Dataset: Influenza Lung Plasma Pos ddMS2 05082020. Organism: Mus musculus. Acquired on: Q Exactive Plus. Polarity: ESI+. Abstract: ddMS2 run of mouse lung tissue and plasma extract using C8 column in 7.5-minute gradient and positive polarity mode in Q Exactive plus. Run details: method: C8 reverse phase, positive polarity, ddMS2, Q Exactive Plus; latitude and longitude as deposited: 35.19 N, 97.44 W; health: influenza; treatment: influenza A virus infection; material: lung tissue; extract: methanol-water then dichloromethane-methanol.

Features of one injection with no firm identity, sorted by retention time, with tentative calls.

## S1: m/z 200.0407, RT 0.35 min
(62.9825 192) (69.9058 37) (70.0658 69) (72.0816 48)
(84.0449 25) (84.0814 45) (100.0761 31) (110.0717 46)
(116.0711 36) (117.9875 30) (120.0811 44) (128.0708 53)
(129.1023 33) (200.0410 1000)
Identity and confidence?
No confident formula. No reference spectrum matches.

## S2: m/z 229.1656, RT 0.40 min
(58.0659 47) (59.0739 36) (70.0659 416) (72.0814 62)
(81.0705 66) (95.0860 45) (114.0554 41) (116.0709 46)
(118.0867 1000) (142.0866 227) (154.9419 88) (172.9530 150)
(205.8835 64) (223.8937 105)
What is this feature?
Fragments with one fitting formula: 118.0867 C5H12NO2+, 72.0814 C4H10N+, 70.0659 C4H8N+. Commonly read as 70.0659 (proline immonium), though other structures fit. Candidate ion formulas, none certain: C10H21N4O2+, score 0.21. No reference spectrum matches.

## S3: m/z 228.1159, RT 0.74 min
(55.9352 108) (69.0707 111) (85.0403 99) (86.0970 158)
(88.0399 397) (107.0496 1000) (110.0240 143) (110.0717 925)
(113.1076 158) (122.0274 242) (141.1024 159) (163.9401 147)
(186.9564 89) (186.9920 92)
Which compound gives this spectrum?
Fragments with one fitting formula: 113.1076 C6H13N2+, 110.0717 C5H8N3+, 107.0496 C7H7O+, 86.0970 C5H12N+, 85.0403 C3H5N2O+, 69.0707 C5H9+. Commonly read as 110.0717 (histidine immonium), 86.0970 (leucine or isoleucine immonium), though other structures fit. No confident formula. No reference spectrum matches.

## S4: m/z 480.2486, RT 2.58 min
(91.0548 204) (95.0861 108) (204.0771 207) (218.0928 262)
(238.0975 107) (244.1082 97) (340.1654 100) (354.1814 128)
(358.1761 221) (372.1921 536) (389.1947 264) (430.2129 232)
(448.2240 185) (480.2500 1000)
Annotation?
Tentative composition C27H34N3O5+. Estimated probability 0.81.
Fragment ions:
- 91.0548 C7H7+
- 95.0861 C7H11+
- 204.0771 C10H10N3O2+
- 218.0928 C11H12N3O2+
- 238.0975 C14H12N3O+
- 244.1082 C13H14N3O2+
- 354.1814 C20H24N3O3+
- 358.1761 C19H24N3O4+
- 372.1921 C20H26N3O4+
- 389.1947 C20H27N3O5+•
- 430.2129 C26H28N3O3+
- 448.2240 C26H30N3O4+
- 480.2500 C27H34N3O5+ (precursor)

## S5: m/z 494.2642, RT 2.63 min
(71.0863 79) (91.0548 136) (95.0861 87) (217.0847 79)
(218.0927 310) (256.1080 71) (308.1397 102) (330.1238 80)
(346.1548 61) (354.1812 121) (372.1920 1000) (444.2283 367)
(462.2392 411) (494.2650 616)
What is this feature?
Tentative composition C28H36N3O5+. Estimated probability 0.54.
Fragment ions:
- 71.0863 C5H11+
- 91.0548 C7H7+
- 95.0861 C7H11+
- 218.0927 C11H12N3O2+
- 308.1397 C18H18N3O2+
- 354.1812 C20H24N3O3+
- 372.1920 C20H26N3O4+
- 444.2283 C27H30N3O3+
- 462.2392 C27H32N3O4+
- 494.2650 C28H36N3O5+ (precursor)

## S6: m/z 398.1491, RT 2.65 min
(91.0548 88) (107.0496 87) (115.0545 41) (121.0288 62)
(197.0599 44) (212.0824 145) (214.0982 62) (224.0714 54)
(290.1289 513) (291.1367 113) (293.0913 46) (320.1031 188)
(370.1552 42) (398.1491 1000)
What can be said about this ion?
Precursor loses C6H6 to 320.1031. Candidate ion formulas, none certain: C24H20N3O3+, score 0.57. If C24H20N3O3+: assigned ions: 370.1552 C23H20N3O2+, 320.1031 C18H14N3O3+, 290.1289 C18H16N3O+, 224.0714 C14H10NO2+, 214.0982 C12H12N3O+, 212.0824 C12H10N3O+, 197.0599 C13H9O2+, 121.0288 C7H5O2+, 115.0545 C9H7+, 107.0496 C7H7O+, 91.0548 C7H7+. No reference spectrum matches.

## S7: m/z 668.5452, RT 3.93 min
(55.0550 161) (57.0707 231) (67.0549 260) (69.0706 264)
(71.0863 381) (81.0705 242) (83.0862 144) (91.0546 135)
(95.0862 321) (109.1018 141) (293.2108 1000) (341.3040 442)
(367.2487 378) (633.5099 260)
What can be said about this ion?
Ion formula C39H74NO7+; adduct and structure open. Estimated probability 0.94.
Fragment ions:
- 55.0550 C4H7+
- 57.0707 C4H9+
- 67.0549 C5H7+
- 69.0706 C5H9+
- 71.0863 C5H11+
- 81.0705 C6H9+
- 83.0862 C6H11+
- 91.0546 C7H7+
- 95.0862 C7H11+
- 109.1018 C8H13+
- 367.2487 C21H35O5+
- 633.5099 C39H69O6+

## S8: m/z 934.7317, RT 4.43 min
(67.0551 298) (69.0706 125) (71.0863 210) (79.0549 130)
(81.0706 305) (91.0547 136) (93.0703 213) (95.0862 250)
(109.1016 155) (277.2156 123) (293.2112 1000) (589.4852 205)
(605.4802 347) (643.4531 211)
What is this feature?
Fragments with one fitting formula: 109.1016 C8H13+, 95.0862 C7H11+, 93.0703 C7H9+, 91.0547 C7H7+, 81.0706 C6H9+, 79.0549 C6H7+, 71.0863 C5H11+, 69.0706 C5H9+, 67.0551 C5H7+. No confident formula. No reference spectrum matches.

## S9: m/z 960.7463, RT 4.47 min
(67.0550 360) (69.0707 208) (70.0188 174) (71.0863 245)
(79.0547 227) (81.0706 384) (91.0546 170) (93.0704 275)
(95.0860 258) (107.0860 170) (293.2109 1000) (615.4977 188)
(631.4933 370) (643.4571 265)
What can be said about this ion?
Fragments with one fitting formula: 107.0860 C8H11+, 95.0860 C7H11+, 93.0704 C7H9+, 91.0546 C7H7+, 81.0706 C6H9+, 79.0547 C6H7+, 71.0863 C5H11+, 69.0707 C5H9+, 67.0550 C5H7+. Commonly read as 91.0546 (benzyl or tropylium), though other structures fit. No confident formula. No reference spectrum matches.

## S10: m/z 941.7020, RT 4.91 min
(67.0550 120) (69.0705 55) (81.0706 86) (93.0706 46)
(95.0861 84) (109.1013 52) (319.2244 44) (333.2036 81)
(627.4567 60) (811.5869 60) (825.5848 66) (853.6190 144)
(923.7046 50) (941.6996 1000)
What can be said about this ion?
Fragments with one fitting formula: 109.1013 C8H13+, 95.0861 C7H11+, 93.0706 C7H9+, 81.0706 C6H9+, 69.0705 C5H9+, 67.0550 C5H7+. No confident formula. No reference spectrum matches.

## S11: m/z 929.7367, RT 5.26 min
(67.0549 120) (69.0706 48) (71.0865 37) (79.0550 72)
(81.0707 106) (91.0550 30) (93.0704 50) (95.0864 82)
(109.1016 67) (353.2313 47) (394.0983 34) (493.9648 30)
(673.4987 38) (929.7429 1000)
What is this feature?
Fragments with one fitting formula: 109.1016 C8H13+, 95.0864 C7H11+, 93.0704 C7H9+, 91.0550 C7H7+, 81.0707 C6H9+, 79.0550 C6H7+, 71.0865 C5H11+, 69.0706 C5H9+, 67.0549 C5H7+. Commonly read as 91.0550 (benzyl or tropylium), though other structures fit. No confident formula. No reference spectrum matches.

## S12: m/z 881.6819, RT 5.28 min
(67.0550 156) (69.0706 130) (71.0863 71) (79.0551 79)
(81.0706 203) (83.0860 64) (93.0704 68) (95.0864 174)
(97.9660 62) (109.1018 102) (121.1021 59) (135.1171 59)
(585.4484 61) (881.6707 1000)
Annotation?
Fragments with one fitting formula: 135.1171 C10H15+, 121.1021 C9H13+, 109.1018 C8H13+, 95.0864 C7H11+, 93.0704 C7H9+, 83.0860 C6H11+, 81.0706 C6H9+, 79.0551 C6H7+, 71.0863 C5H11+, 69.0706 C5H9+, 67.0550 C5H7+. No confident formula. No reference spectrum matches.

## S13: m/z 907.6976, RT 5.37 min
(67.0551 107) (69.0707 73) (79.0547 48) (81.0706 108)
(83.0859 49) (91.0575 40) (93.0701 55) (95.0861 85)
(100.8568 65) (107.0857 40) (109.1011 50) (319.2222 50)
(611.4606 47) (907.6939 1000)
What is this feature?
Fragments with one fitting formula: 109.1011 C8H13+, 107.0857 C8H11+, 95.0861 C7H11+, 93.0701 C7H9+, 83.0859 C6H11+, 81.0706 C6H9+, 79.0547 C6H7+, 69.0707 C5H9+, 67.0551 C5H7+. No confident formula. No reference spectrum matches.

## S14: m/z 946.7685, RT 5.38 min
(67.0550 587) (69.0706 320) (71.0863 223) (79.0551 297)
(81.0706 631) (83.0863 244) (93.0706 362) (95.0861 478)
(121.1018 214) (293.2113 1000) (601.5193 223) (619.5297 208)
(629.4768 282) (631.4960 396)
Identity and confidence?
Tentative composition C57H104NO9+. This ion alone may not settle the call. Estimated probability 0.76.
Fragment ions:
- 67.0550 C5H7+
- 69.0706 C5H9+
- 71.0863 C5H11+
- 79.0551 C6H7+
- 81.0706 C6H9+
- 83.0863 C6H11+
- 93.0706 C7H9+
- 95.0861 C7H11+
- 121.1018 C9H13+
- 293.2113 C18H29O3+
- 601.5193 C39H69O4+
- 619.5297 C39H71O5+
- 631.4960 C39H67O6+

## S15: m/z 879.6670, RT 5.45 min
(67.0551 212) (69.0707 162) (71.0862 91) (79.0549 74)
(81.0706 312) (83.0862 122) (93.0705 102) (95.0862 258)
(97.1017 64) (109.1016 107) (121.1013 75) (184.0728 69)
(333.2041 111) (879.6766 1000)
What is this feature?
Fragments with one fitting formula: 121.1013 C9H13+, 109.1016 C8H13+, 97.1017 C7H13+, 95.0862 C7H11+, 93.0705 C7H9+, 83.0862 C6H11+, 81.0706 C6H9+, 79.0549 C6H7+, 71.0862 C5H11+, 69.0707 C5H9+, 67.0551 C5H7+. No confident formula. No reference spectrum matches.
